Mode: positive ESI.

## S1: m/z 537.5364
220.944 5
220.956 7
281.295 28 C18H37N2+
282.279 100 C18H36NO+
299.306 29 C18H39N2O+
537.534 16 precursor
Annotation: [M+H]+ of C34H68N2O2; probably N-[2-(hexadecanoylamino)ethyl]hexadecanamide, CCCCCCCCCCCCCCCC(=O)NCCNC(=O)CCCCCCCCCCCCCCC or a near isomer. Likely class: Fatty Acyls. Estimated probability 0.72. It comes off at 12.1 min.
Structure candidates for C34H68N2O2 [M+H]+, most likely first: N-[2-(hexadecanoylamino)ethyl]hexadecanamide, CCCCCCCCCCCCCCCC(=O)NCCNC(=O)CCCCCCCCCCCCCCC, p=0.72; 2-hexyl-N-[2-(2-hexyldecanoylamino)ethyl]decanamide, CCCCCCCCC(CCCCCC)C(=O)NCCNC(=O)C(CCCCCC)CCCCCCCC, p=0.04; other, p=0.24

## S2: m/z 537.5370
281.295 29 C18H37N2+
282.279 100 C18H36NO+
299.306 29 C18H39N2O+
537.535 14 precursor
Annotation: [M+H]+ of C34H68N2O2; probably N-[2-(hexadecanoylamino)ethyl]hexadecanamide, CCCCCCCCCCCCCCCC(=O)NCCNC(=O)CCCCCCCCCCCCCCC or a near isomer. Likely class: Fatty Acyls. Estimated probability 0.73. It comes off at 12.2 min.
Structure candidates for C34H68N2O2 [M+H]+, most likely first: N-[2-(hexadecanoylamino)ethyl]hexadecanamide, CCCCCCCCCCCCCCCC(=O)NCCNC(=O)CCCCCCCCCCCCCCC, p=0.73; 2-hexyl-N-[2-(2-hexyldecanoylamino)ethyl]decanamide, CCCCCCCCC(CCCCCC)C(=O)NCCNC(=O)C(CCCCCC)CCCCCCCC, p=0.04; other, p=0.23

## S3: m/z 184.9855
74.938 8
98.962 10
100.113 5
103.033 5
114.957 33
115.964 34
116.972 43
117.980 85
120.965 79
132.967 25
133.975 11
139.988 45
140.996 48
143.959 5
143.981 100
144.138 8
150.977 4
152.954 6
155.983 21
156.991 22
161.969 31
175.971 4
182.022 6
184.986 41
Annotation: Likely inorganic or metal-containing ion. A better scan would help confirm this. Estimated probability 0.78. It comes off at 12.2 min.

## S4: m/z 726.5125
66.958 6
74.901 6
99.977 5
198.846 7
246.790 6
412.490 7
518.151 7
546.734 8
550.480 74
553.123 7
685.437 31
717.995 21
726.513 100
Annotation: Best ion formula, uncertain: C38H73NNaO10+. A better scan would help confirm this. It comes off at 12.3 min.

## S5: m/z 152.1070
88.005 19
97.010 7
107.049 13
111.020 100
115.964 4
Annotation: Best ion formula, uncertain: C9H14NO+. Much of the strong signal is not assigned to this ion. It comes off at 12.2 min.

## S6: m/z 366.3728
55.055 4 C4H7+
57.071 12 C4H9+
67.055 4 C5H7+
69.071 13 C5H9+
71.086 12 C5H11+
81.070 9 C6H9+
83.086 13 C6H11+
85.102 7 C6H13+
95.086 14 C7H11+
97.065 6 C6H9O+
97.102 22 C7H13+
100.076 6 C5H10NO+
109.102 9 C8H13+
111.081 5 C7H11O+
111.117 9 C8H15+
114.092 5 C6H12NO+
121.101 6 C9H13+
123.117 4 C9H15+
125.096 4 C8H13O+
128.107 6 C7H14NO+
135.117 9 C10H15+
149.132 8 C11H17+
163.148 4 C12H19+
284.295 21 C18H38NO+ loss of C6H10
301.680 3
331.336 13 C24H43+ loss of H2O + NH3
349.346 21
366.373 100 precursor
Annotation: Tentatively the lipid FA 24:1 amide (C24H47NO, [M+H]+). Estimated probability 0.55. It comes off at 12.3 min.

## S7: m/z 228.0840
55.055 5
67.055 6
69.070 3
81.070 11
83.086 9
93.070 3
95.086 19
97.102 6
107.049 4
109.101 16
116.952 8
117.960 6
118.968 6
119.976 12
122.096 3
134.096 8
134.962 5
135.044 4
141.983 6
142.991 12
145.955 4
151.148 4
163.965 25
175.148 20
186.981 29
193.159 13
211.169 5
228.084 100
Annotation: Unassigned. It comes off at 12.3 min.

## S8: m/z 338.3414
55.055 5 C4H7+
57.071 14 C4H9+
69.071 19 C5H9+
71.086 11 C5H11+
81.070 12 C6H9+
83.086 24 C6H11+
85.102 7 C6H13+
95.086 14 C7H11+
97.065 5 C6H9O+
97.102 25 C7H13+
100.076 7 C5H10NO+
107.086 5 C8H11+
109.102 12 C8H13+
111.081 7 C7H11O+
111.117 11 C8H15+
114.092 8 C6H12NO+
121.101 8 C9H13+
123.117 5 C9H15+
125.096 5 C8H13O+
128.107 6 C7H14NO+
135.117 11 C10H15+
149.132 9 C11H17+
163.148 5 C12H19+
217.023 9
256.264 6 C16H34NO+ loss of C6H10
303.304 16
321.315 24
338.341 100 precursor
Annotation: Tentatively the lipid FA 22:1 amide (C22H43NO, [M+H]+). Estimated probability 0.58. It comes off at 12.3 min.

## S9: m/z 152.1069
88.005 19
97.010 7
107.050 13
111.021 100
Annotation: Best ion formula, uncertain: C9H14NO+. Much of the strong signal is not assigned to this ion. It comes off at 12.4 min.

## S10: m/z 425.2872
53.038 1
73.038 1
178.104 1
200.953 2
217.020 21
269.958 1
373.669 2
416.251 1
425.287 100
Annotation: Best ion formula, uncertain: C22H42NaO6+. A better scan would help confirm this. It comes off at 12.2 min.

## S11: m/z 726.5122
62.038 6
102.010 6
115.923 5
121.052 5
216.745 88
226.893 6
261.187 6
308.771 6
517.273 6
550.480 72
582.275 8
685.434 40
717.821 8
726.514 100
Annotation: Best ion formula, uncertain: C38H73NNaO10+. A better scan would help confirm this. It comes off at 12.2 min.

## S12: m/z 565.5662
68.076 5
68.937 5
79.973 4
211.969 4
220.921 7
220.946 16
220.962 23
220.974 14
228.239 5
252.142 4
272.268 4
281.295 36 C18H37N2+
282.279 93 C18H36NO+
287.888 5
299.306 33 C18H39N2O+
309.326 32
310.310 100 C20H40NO+
327.338 27 C20H43N2O+
363.724 5
558.401 6
565.565 39 precursor
Annotation: [M+H]+ of C36H72N2O2; probably N-[2-(hexadecanoylamino)ethyl]octadecanamide, CCCCCCCCCCCCCCCCCC(=O)NCCNC(=O)CCCCCCCCCCCCCCC or a near isomer. Estimated probability 0.71. It comes off at 12.3 min.
Structure candidates for C36H72N2O2 [M+H]+, most likely first: N-[2-(hexadecanoylamino)ethyl]octadecanamide, CCCCCCCCCCCCCCCCCC(=O)NCCNC(=O)CCCCCCCCCCCCCCC, p=0.71; other, p=0.29

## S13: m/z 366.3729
55.055 5 C4H7+
57.071 12 C4H9+
67.055 4 C5H7+
69.071 14 C5H9+
71.086 8 C5H11+
81.071 10 C6H9+
83.086 19 C6H11+
85.102 5 C6H13+
93.070 3 C7H9+
95.086 11 C7H11+
96.945 3
97.102 17 C7H13+
100.076 4 C5H10NO+
109.102 7 C8H13+
111.081 4 C7H11O+
111.117 8 C8H15+
114.092 4 C6H12NO+
121.102 5 C9H13+
128.107 4 C7H14NO+
135.117 9 C10H15+
149.132 6 C11H17+
226.219 3
233.889 3
248.883 3
284.295 21 C18H38NO+ loss of C6H10
331.336 12
349.346 22
366.373 100 precursor
Annotation: Ion formula C24H48NO+; adduct and structure open. Likely class: Fatty Acyls. Estimated probability 1.00. It comes off at 12.4 min.

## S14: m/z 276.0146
109.029 9 C6H5O2+
166.986 6
167.994 100 C7H6NS2+
169.989 5
276.015 97 precursor
Annotation: Best ion formula, uncertain: C13H10NO2S2+. Likely class: Benzothiazoles. Estimated probability 0.58. It comes off at 12.3 min.
Structure candidates for C13H9NO2S2 [M+H]+, most likely first: 2-(1,3-benzothiazol-2-ylsulfanyl)benzene-1,4-diol, Oc1ccc(O)c(Sc2nc3ccccc3s2)c1, p=0.25; other, p=0.75

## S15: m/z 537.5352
281.295 29 C18H37N2+
282.279 100 C18H36NO+
299.306 24 C18H39N2O+
537.535 17 precursor
Annotation: [M+H]+ of C34H68N2O2; probably N-[2-(hexadecanoylamino)ethyl]hexadecanamide, CCCCCCCCCCCCCCCC(=O)NCCNC(=O)CCCCCCCCCCCCCCC or a near isomer. Likely class: Fatty Acyls. Estimated probability 0.73. It comes off at 12.4 min.
Structure candidates for C34H68N2O2 [M+H]+, most likely first: N-[2-(hexadecanoylamino)ethyl]hexadecanamide, CCCCCCCCCCCCCCCC(=O)NCCNC(=O)CCCCCCCCCCCCCCC, p=0.73; 2-hexyl-N-[2-(2-hexyldecanoylamino)ethyl]decanamide, CCCCCCCCC(CCCCCC)C(=O)NCCNC(=O)C(CCCCCC)CCCCCCCC, p=0.04; other, p=0.23

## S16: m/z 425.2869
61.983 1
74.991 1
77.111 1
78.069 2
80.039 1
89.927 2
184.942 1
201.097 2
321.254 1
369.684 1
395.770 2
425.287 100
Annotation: Best ion formula, uncertain: C22H42NaO6+. A better scan would help confirm this. It comes off at 12.3 min.

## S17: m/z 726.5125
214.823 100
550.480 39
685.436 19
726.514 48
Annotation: Best ion formula, uncertain: C38H73NNaO10+. A better scan would help confirm this. Much of the strong signal is not assigned to this ion. It comes off at 12.4 min.

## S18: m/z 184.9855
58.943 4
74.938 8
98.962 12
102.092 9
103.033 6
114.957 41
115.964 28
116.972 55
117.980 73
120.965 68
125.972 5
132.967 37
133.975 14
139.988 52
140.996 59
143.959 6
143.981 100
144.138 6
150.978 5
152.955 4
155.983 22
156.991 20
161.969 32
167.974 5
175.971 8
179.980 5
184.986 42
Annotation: Likely inorganic or metal-containing ion. Estimated probability 0.80. It comes off at 12.3 min.

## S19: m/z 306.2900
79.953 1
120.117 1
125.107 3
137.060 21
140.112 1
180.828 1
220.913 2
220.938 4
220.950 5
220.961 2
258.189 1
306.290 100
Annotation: Best ion formula, uncertain: C19H36N3+. A better scan would help confirm this. It comes off at 12.3 min.

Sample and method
Run type: pooled QC
Method: laboratory 8
Dataset: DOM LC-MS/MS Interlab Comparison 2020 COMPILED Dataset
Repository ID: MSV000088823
